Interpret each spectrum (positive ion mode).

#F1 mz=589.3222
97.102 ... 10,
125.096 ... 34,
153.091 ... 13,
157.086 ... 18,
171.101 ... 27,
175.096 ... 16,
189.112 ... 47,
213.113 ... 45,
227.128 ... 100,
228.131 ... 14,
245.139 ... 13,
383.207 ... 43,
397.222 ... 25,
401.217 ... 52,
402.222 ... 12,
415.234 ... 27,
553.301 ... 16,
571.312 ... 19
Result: Tentative composition C29H49O12+. Eluted at 5.6 min.
Assigned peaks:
  97.102: C7H13+
  125.096: C8H13O+
  153.091: C9H13O2+
  157.086: C8H13O3+
  171.101: C9H15O3+
  175.096: C8H15O4+
  189.112: C9H17O4+
  213.113: C11H17O4+
  227.128: C12H19O4+
  245.139: C12H21O5+
  383.207: C20H31O7+
  397.222: C21H33O7+
  401.217: C20H33O8+
  415.234: C21H35O8+
  553.301: C29H45O10+ loss of 2 H2O
  571.312: C29H47O11+ loss of H2O

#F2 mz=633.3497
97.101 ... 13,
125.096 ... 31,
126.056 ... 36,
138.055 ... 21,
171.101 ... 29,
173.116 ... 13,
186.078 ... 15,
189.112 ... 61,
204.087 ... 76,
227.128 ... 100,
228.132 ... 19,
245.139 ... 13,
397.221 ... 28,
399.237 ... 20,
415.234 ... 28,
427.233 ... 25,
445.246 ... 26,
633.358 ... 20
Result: Tentative composition C31H53O13+. A better scan would help confirm this. Eluted at 5.6 min.
Assigned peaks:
  97.101: C7H13+
  125.096: C8H13O+
  171.101: C9H15O3+
  189.112: C9H17O4+
  227.128: C12H19O4+
  245.139: C12H21O5+
  397.221: C21H33O7+
  399.237: C21H35O7+
  415.234: C21H35O8+
  427.233: C22H35O8+
  445.246: C22H37O9+

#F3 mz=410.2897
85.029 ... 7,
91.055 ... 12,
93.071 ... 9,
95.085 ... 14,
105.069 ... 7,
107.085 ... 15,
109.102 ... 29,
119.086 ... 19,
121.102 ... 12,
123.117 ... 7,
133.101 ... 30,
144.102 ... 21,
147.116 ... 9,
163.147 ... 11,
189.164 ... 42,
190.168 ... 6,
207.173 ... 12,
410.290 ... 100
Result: C23H40NO5+; most likely C23H39NO5 as [M+H]+. No structure assigned. Eluted at 5.6 min.
Assigned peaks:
  85.029: C4H5O2+
  91.055: C7H7+
  93.071: C7H9+
  95.085: C7H11+
  105.069: C8H9+
  107.085: C8H11+
  109.102: C8H13+
  119.086: C9H11+
  121.102: C9H13+
  123.117: C9H15+
  133.101: C10H13+
  144.102: C7H14NO2+
  147.116: C11H15+
  163.147: C12H19+
  189.164: C14H21+
  207.173: C14H23O+
  410.290: C23H40NO5+ (precursor)

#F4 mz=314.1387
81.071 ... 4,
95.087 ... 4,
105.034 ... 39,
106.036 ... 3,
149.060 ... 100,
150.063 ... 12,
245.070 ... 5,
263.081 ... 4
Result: Ion formula C18H20NO4+; adduct and structure open. A better scan would help confirm this. Eluted at 5.7 min.
Assigned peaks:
  105.034: C7H5O+
  149.060: C9H9O2+

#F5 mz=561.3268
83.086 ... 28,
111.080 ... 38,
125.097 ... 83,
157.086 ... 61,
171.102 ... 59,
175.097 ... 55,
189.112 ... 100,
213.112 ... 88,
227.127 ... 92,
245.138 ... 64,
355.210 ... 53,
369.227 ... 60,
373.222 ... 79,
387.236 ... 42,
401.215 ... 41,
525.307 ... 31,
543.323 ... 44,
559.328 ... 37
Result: Tentative composition C28H49O11+. Eluted at 5.6 min.
Assigned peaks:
  83.086: C6H11+
  111.080: C7H11O+
  125.097: C8H13O+
  157.086: C8H13O3+
  171.102: C9H15O3+
  175.097: C8H15O4+
  189.112: C9H17O4+
  213.112: C11H17O4+
  227.127: C12H19O4+
  245.138: C12H21O5+
  355.210: C19H31O6+
  369.227: C20H33O6+
  373.222: C19H33O7+
  387.236: C20H35O7+
  401.215: C20H33O8+
  525.307: C28H45O9+ loss of 2 H2O

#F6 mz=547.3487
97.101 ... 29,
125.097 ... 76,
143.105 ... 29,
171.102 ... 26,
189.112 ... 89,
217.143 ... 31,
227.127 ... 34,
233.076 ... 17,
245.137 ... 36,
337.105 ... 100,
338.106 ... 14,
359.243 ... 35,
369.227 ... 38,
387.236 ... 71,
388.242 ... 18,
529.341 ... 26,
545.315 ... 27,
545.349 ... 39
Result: C28H51O10+; most likely C28H50O10 as [M+H]+. No structure assigned. A better scan would help confirm this. Eluted at 5.6 min.
Assigned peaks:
  97.101: C7H13+
  125.097: C8H13O+
  143.105: C8H15O2+
  171.102: C9H15O3+
  189.112: C9H17O4+
  217.143: C11H21O4+
  227.127: C12H19O4+
  245.137: C12H21O5+
  359.243: C19H35O6+
  369.227: C20H33O6+
  387.236: C20H35O7+
  529.341: C28H49O9+ loss of H2O

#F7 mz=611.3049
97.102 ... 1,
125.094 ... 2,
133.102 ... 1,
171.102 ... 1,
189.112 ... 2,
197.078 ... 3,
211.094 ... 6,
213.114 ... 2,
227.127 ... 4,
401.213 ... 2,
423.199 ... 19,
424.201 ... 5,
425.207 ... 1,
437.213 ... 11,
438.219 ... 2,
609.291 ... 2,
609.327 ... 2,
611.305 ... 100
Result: Tentative composition C29H48NaO12+. Eluted at 5.6 min.
Assigned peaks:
  97.102: C7H13+
  125.094: C6H14NaO+
  133.102: C10H13+
  171.102: C9H15O3+
  189.112: C9H17O4+
  197.078: C8H14NaO4+
  211.094: C9H16NaO4+
  213.114: C11H17O4+
  401.213: C18H34NaO8+
  611.305: C29H48NaO12+ (precursor)

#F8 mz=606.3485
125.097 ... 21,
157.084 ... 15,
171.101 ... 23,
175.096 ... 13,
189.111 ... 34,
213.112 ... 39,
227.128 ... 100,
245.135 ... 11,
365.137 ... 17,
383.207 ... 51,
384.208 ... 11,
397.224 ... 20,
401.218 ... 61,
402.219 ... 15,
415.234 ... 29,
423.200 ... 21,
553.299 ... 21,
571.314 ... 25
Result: Tentative composition C29H52NO12+. Eluted at 5.6 min.
Assigned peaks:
  125.097: C8H13O+
  171.101: C9H15O3+
  175.096: C8H15O4+
  189.111: C9H17O4+
  213.112: C11H17O4+
  227.128: C12H19O4+
  383.207: C20H31O7+
  397.224: C21H33O7+
  401.218: C20H33O8+
  415.234: C21H35O8+
  553.299: C29H45O10+ loss of 2 H2O + NH3
  571.314: C29H47O11+ loss of H2O + NH3

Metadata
Organism: Homo sapiens
Mass spectrometer: maXis
Preparation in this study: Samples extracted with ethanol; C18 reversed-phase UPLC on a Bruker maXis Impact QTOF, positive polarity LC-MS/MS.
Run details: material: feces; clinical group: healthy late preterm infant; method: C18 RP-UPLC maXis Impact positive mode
